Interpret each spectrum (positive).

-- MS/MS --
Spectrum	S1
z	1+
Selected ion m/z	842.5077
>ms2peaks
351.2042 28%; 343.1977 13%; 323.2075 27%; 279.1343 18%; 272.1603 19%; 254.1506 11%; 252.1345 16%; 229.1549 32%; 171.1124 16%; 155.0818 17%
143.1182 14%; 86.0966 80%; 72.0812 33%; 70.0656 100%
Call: Low-mass fragments fit 86.0966 C5H12N+, 72.0812 C4H10N+, 70.0656 C4H8N+. Possible markers: 86.0966 (leucine or isoleucine immonium), 70.0656 (proline immonium). RT 167 s.

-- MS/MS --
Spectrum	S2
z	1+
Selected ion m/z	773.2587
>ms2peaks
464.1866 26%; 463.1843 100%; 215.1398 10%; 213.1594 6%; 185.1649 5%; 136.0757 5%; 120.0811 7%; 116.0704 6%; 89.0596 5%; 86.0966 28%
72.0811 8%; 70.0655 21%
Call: Low-mass fragments fit 116.0704 C5H10NO2+, 86.0966 C5H12N+, 72.0811 C4H10N+, 70.0655 C4H8N+. Possible markers: 86.0966 (leucine or isoleucine immonium), 70.0655 (proline immonium). RT 190 s.

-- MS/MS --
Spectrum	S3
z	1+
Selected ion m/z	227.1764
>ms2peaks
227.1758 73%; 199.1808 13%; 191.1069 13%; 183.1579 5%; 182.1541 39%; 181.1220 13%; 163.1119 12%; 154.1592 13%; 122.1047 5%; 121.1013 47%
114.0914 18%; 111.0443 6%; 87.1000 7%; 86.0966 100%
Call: Best ion formula, uncertain: C12H23N2O2+. Likely class: Carboxylic acids and derivatives. RT 183 s.
Candidates, with the chance of each: Leucylleucine, CC(C)CC(N)C(=O)NC(CC(C)C)C(=O)O as [M+H-H2O]+ (26%); Cyclo(L-leucyl-leucyl), CC(C)CC1NC(=O)C(CC(C)C)NC1=O as [M+H]+ (16%); Cyclo-(Leu-Ile), CCC(C)C1N=C(O)C(CC(C)C)N=C1O as [M+H]+ (12%); other (46%)
Annotated peaks: m/z 227.1758 precursor; m/z 199.1808 C11H23N2O+; m/z 182.1541 C11H20NO+; m/z 181.1220 C11H17O2+; m/z 163.1119 C11H15O+; m/z 154.1592 C10H20N+; m/z 121.1013 C9H13+; m/z 114.0914 C6H12NO+; m/z 111.0443 C6H7O2+; m/z 86.0966 C5H12N+

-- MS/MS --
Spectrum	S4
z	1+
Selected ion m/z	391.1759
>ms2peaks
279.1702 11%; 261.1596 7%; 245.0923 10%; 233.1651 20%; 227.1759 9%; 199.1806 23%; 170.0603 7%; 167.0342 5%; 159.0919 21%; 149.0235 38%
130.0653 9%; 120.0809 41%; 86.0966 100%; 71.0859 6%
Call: Likely H-trp-trp-oh, NC(Cc1c[nH]c2ccccc12)C(=O)NC(Cc1c[nH]c2ccccc12)C(=O)O or a close isomer (C22H22N4O3, [M+H]+). Likely class: Carboxylic acids and derivatives. A better scan would help confirm this. RT 169 s.
Candidates for C22H22N4O3 [M+H]+, with the chance of each: H-trp-trp-oh, NC(Cc1c[nH]c2ccccc12)C(=O)NC(Cc1c[nH]c2ccccc12)C(=O)O (81%); other (19%)
Annotated peaks: m/z 245.0923 C13H13N2O3+; m/z 170.0603 C11H8NO+; m/z 159.0919 C10H11N2+; m/z 149.0235 C8H5O3+; m/z 130.0653 C9H8N+; m/z 86.0966 C5H12N+; m/z 71.0859 C5H11+

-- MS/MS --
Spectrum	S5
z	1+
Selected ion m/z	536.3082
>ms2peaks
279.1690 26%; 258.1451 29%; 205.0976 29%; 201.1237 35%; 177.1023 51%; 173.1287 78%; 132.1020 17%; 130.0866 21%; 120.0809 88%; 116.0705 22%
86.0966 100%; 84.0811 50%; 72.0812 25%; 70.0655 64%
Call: Best ion formula, uncertain: C26H42N5O7+. This ion alone may not settle the call. RT 184 s.
Annotated peaks: m/z 258.1451 C11H20N3O4+; m/z 205.0976 C11H13N2O2+; m/z 201.1237 C9H17N2O3+; m/z 177.1023 C10H13N2O+; m/z 173.1287 C8H17N2O2+; m/z 132.1020 C6H14NO2+; m/z 130.0866 C6H12NO2+; m/z 116.0705 C5H10NO2+; m/z 86.0966 C5H12N+; m/z 84.0811 C5H10N+; m/z 72.0812 C4H10N+; m/z 70.0655 C4H8N+

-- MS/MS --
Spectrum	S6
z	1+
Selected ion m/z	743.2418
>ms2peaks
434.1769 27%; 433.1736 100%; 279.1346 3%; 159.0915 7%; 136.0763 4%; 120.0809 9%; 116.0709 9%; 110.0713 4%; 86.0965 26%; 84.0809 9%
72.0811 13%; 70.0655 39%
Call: Low-mass fragments fit 159.0915 C10H11N2+, 116.0709 C5H10NO2+, 86.0965 C5H12N+, 84.0809 C5H10N+, 72.0811 C4H10N+, 70.0655 C4H8N+. Possible markers: 86.0965 (leucine or isoleucine immonium), 70.0655 (proline immonium). RT 191 s.

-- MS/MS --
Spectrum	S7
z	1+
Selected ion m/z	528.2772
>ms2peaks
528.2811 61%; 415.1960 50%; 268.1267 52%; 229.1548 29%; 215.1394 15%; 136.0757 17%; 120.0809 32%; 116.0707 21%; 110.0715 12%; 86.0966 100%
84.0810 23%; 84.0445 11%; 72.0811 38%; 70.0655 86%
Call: Low-mass fragments fit 116.0707 C5H10NO2+, 86.0966 C5H12N+, 84.0810 C5H10N+, 84.0445 C4H6NO+, 72.0811 C4H10N+, 70.0655 C4H8N+. Possible markers: 86.0966 (leucine or isoleucine immonium), 84.0810 (lysine or pipecolate immonium), 70.0655 (proline immonium). RT 164 s.

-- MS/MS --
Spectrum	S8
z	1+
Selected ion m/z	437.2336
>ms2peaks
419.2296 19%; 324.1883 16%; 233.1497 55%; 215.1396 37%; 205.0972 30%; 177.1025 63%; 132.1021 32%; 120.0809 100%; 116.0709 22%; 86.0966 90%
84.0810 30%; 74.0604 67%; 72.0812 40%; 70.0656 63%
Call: Low-mass fragments fit 116.0709 C5H10NO2+, 86.0966 C5H12N+, 84.0810 C5H10N+, 74.0604 C3H8NO+, 72.0812 C4H10N+, 70.0656 C4H8N+. Possible markers: 86.0966 (leucine or isoleucine immonium), 84.0810 (lysine or pipecolate immonium), 70.0656 (proline immonium). RT 161 s.

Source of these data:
Species: Mus musculus
Mass spectrometer: QExactive
Material: feces
Strain: DBA/2J
Time: 2 weeks
Study: Mouse Paroxetine administration
